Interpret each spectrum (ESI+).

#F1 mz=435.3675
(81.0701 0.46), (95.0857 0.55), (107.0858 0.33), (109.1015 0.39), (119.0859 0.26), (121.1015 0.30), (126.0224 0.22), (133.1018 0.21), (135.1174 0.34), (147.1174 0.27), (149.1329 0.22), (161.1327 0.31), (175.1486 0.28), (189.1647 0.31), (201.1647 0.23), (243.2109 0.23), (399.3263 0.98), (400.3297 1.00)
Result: Best ion formula, uncertain: C27H48NO3+. The selected precursor is its M+1 isotope peak. (p = 0.73). RT = 4.9 min

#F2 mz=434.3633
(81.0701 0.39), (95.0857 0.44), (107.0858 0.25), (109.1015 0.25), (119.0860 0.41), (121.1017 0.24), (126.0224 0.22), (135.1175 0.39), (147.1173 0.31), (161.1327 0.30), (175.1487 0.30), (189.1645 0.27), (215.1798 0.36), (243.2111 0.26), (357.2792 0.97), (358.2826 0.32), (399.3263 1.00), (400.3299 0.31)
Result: The ion is C27H48NO3+. Likely class: Steroids and steroid derivatives. This scan alone may not settle the call. (p = 0.97). RT = 4.9 min.
Peak formulas, by exact mass: 81.0701: C6H9+; 95.0857: C7H11+; 107.0858: C8H11+; 109.1015: C8H13+; 119.0860: C9H11+; 121.1017: C9H13+; 135.1175: C10H15+; 147.1173: C11H15+; 161.1327: C12H17+; 175.1487: C13H19+; 189.1645: C14H21+; 215.1798: C16H23+; 243.2111: C18H27+; 357.2792: C24H37O2+ (loss of C3H11NO); 399.3263: C27H43O2+ (loss of H2O + NH3)
Ranked candidates for C27H44O3 [M+NH4]+: 3-hydroxy-5-cholestenoic acid, CC(CCCC(C)C1CCC2C3CC=C4CC(O)CCC4(C)C3CCC12C)C(=O)O: 0.30; not listed: 0.70

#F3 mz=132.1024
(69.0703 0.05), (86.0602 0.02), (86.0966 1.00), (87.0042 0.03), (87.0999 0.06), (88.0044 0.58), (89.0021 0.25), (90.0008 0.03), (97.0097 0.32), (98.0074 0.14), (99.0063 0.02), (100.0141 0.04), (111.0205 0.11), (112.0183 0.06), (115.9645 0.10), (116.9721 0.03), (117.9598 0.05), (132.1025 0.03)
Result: Ion C6H14NO2+, likely [M+H]+ of C6H13NO2; structure open. Much of the strong signal is not assigned to this ion. RT = 5.2 min

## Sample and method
Species: Mus musculus
Instrument: Q-Exactive
Material: feces
Genotype: Apoe knockout
Study: ApoEKO IHC mousegut
Repository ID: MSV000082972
